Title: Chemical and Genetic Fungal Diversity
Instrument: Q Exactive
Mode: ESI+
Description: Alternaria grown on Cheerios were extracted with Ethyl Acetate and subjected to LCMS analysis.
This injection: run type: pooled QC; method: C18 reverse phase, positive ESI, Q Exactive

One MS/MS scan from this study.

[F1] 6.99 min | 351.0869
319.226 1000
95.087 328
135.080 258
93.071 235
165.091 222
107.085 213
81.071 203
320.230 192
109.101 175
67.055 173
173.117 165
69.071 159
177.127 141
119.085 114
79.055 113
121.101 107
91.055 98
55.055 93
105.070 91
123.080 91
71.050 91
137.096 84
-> Small ions: 173.117 C9H17O3+, 121.101 C9H13+, 119.085 C9H11+, 109.101 C8H13+, 107.085 C8H11+, 105.070 C8H9+.
